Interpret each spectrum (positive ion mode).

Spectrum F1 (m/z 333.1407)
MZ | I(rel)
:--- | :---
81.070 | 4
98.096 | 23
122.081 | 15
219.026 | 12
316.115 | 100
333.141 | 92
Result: [M+H]+ of C15H19F3N2O3; best candidate, uncertain: Flecainide meta-O-dealkylated, O=C(NCC1CCCCN1)c1cc(O)ccc1OCC(F)(F)F. Class: Benzene and substituted derivatives. Retention time: 12.0 min.
Candidates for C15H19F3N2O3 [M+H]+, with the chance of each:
  0.68 Flecainide meta-O-dealkylated, O=C(NCC1CCCCN1)c1cc(O)ccc1OCC(F)(F)F
  0.32 not listed
Peaks:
  98.096 = C6H12N+
  122.081 = C4H12NO3+
  219.026 = C9H6F3O3+ loss of C6H14N2
  316.115 = C15H17F3NO3+ loss of NH3
  333.141 = C15H20F3N2O3+ precursor

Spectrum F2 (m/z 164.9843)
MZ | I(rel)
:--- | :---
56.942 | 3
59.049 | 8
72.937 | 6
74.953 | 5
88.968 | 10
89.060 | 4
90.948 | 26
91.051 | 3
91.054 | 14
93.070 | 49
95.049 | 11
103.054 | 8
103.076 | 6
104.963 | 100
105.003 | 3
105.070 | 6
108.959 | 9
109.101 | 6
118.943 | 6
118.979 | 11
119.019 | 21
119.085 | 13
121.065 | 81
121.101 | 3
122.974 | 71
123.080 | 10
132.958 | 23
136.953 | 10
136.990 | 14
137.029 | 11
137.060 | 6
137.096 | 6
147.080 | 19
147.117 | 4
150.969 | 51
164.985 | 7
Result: Likely iron adduct ion: FeC3H9O4+. Retention time: 12.0 min.

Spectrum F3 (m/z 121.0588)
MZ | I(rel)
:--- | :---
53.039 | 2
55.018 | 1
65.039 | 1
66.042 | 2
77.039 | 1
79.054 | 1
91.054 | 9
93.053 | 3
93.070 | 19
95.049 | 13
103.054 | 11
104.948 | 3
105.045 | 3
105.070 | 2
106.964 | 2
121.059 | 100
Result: No annotation. Retention time: 12.0 min.

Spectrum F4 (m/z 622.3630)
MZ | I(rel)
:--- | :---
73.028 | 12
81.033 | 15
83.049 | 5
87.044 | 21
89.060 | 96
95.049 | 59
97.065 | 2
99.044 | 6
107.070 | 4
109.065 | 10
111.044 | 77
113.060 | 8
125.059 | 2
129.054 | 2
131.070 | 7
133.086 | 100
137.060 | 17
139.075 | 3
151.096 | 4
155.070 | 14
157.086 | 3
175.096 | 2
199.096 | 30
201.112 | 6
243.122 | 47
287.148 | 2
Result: Ion formula probably C26H56NO15+. This spectrum alone may not be enough to confirm it. Retention time: 12.0 min.
Peaks:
  73.028 = C3H5O2+
  81.033 = C5H5O+
  83.049 = C5H7O+
  87.044 = C4H7O2+
  89.060 = C4H9O2+
  95.049 = C6H7O+
  99.044 = C5H7O2+
  109.065 = C7H9O+
  111.044 = C6H7O2+
  113.060 = C6H9O2+
  131.070 = C6H11O3+
  133.086 = C6H13O3+
  137.060 = C8H9O2+
  151.096 = C6H15O4+
  155.070 = C8H11O3+
  199.096 = C10H15O4+
  201.112 = C10H17O4+
  243.122 = C12H19O5+

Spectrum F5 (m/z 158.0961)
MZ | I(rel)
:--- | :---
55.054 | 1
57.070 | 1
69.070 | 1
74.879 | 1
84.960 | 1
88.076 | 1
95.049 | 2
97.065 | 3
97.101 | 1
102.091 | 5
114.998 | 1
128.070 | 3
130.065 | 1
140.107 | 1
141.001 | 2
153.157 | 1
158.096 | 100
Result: Ion formula probably C11H12N+. This scan alone may not settle the call. Retention time: 12.0 min.

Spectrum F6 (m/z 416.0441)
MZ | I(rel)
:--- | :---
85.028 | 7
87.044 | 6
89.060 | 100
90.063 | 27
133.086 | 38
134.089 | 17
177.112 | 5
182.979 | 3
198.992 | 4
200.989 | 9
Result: [M+NH4]+ of C12H19Cl3O8; a weak lead is Sucralose, OCC1OC(OC2(CCl)OC(CCl)C(O)C2O)C(O)C(O)C1Cl or something close to it. The selected precursor is its M+2 isotope peak. Retention time: 12.0 min.

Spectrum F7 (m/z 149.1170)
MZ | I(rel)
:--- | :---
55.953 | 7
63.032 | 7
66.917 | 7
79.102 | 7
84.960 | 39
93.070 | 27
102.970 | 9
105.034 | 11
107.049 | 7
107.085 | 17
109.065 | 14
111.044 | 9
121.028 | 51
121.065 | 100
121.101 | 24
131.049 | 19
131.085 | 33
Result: Not annotated. Retention time: 12.0 min.

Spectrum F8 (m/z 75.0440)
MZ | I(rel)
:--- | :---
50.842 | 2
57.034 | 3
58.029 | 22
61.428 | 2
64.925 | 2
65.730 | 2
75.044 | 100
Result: Likely formula C3H6O2 ([M+H]+, ion C3H7O2+). Retention time: 12.1 min.

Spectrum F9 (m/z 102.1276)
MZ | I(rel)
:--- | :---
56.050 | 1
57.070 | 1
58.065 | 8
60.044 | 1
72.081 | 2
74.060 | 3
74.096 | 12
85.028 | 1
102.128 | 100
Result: [M+H]+ of C6H15N, probably Triethylamine, CCN(CC)CC. Class: Organonitrogen compounds. Retention time: 12.1 min.
Candidates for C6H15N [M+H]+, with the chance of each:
  0.76 Triethylamine, CCN(CC)CC
  0.24 not listed
Peaks:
  57.070 = C4H9+ loss of C2H7N
  58.065 = C3H8N+ loss of C3H8
  72.081 = C4H10N+ loss of C2H6
  74.096 = C4H12N+ loss of C2H4
  102.128 = C6H16N+ precursor

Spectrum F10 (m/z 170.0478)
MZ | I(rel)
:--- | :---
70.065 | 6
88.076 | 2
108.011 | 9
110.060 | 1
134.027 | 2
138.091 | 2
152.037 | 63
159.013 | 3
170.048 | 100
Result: [M+H]+ of C4H11NO4S; best candidate, uncertain: 2-(2-hydroxyethylamino)ethanesulfonic acid, O=S(=O)(O)CCNCCO. Class: Organic sulfonic acids and derivatives. Retention time: 12.1 min.
Candidates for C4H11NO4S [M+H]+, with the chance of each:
  0.58 2-(2-hydroxyethylamino)ethanesulfonic acid, O=S(=O)(O)CCNCCO
  0.42 not listed
Peaks:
  70.065 = C4H8N+ loss of H4O4S
  108.011 = C2H6NO2S+ loss of C2H6O2
  152.037 = C4H10NO3S+ loss of H2O
  170.048 = C4H12NO4S+ precursor

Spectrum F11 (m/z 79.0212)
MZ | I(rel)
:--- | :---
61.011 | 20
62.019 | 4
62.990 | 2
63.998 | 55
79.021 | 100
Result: [M+H]+ of C2H6OS: Dimethyl sulfoxide, C[S+](C)[O-]. Retention time: 12.1 min.
Candidates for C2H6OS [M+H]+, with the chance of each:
  0.90 Dimethyl sulfoxide, C[S+](C)[O-]
  0.10 not listed
Peaks:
  61.011 = C2H5S+ loss of H2O
  79.021 = C2H7OS+ precursor

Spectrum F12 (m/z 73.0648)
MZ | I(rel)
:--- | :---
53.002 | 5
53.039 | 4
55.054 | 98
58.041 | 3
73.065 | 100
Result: Likely formula C4H8O ([M+H]+, ion C4H9O+). Class: Organooxygen compounds. Retention time: 12.1 min.
Candidates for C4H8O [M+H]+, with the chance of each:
  0.47 Butanone, CCC(C)=O
  0.11 2-methylpropanal, CC(C)C=O
  0.42 not listed
Peaks:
  55.054 = C4H7+ loss of H2O
  73.065 = C4H9O+ precursor

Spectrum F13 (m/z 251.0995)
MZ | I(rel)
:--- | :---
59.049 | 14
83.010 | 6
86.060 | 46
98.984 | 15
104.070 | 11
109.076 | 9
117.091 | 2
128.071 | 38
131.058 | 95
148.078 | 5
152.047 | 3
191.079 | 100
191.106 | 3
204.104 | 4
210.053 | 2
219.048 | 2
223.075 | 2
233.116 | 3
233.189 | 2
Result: [M+Na]+ of C10H16N2O4; best candidate, uncertain: Tetraacetylethylenediamine, CC(=O)N(CCN(C(C)=O)C(C)=O)C(C)=O. Retention time: 12.1 min.
Candidates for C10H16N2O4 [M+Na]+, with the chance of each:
  0.55 Tetraacetylethylenediamine, CC(=O)N(CCN(C(C)=O)C(C)=O)C(C)=O
  0.45 not listed
Peaks:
  59.049 = C3H7O+ loss of C7H9N2NaO3
  83.010 = C2H4NaO2+ loss of C8H12N2O2
  86.060 = C4H8NO+ loss of C6H8NNaO3
  104.070 = C4H10NO2+ loss of C6H6NNaO2
  109.076 = C6H9N2+ loss of C4H7NaO4
  128.071 = C6H10NO2+ loss of C4H6NNaO2
  131.058 = C6H8N2Na+ loss of C4H8O4
  191.079 = C8H12N2NaO2+ loss of C2H4O2

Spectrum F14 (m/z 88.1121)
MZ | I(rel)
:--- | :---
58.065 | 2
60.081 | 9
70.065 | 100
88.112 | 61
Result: Composition C5H14N+; not identified further. Retention time: 12.2 min.

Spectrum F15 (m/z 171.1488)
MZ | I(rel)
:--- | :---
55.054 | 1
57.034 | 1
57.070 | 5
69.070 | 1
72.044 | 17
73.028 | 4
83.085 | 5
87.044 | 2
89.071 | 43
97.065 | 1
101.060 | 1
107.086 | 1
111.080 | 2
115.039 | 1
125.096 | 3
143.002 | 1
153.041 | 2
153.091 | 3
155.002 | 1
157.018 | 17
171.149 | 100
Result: [M+H]+ of C9H18N2O; a weak lead is 3-Cyclohexyl-1,1-dimethylurea, CN(C)C(=O)NC1CCCCC1 or something close to it. Retention time: 12.2 min.
Candidates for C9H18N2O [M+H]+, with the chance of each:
  0.29 3-Cyclohexyl-1,1-dimethylurea, CN(C)C(=O)NC1CCCCC1
  0.71 not listed
Peaks:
  57.070 = C4H9+ loss of C5H10N2O
  72.044 = C3H6NO+ loss of C6H13N
  83.085 = C6H11+ loss of C3H8N2O
  89.071 = C3H9N2O+ loss of C6H10
  125.096 = C8H13O+ loss of CH6N2
  171.149 = C9H19N2O+ precursor

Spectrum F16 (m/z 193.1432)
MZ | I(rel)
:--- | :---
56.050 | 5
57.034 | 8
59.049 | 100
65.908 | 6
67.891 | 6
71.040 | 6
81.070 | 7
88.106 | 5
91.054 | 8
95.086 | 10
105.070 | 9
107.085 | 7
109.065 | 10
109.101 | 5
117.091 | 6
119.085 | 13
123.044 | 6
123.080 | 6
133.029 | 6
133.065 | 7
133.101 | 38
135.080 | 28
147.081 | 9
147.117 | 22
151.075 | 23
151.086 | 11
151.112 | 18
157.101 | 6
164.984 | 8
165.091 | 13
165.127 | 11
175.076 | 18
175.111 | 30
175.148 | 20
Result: Likely formula C9H20O4 ([M+H]+, ion C9H21O4+). Retention time: 12.2 min.

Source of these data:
MS platform: Q Exactive HF
Setting: river, Luxembourg monitoring
Method: LC-HRMS Q Exactive HF, positive mode
Material: river surface water
Extract: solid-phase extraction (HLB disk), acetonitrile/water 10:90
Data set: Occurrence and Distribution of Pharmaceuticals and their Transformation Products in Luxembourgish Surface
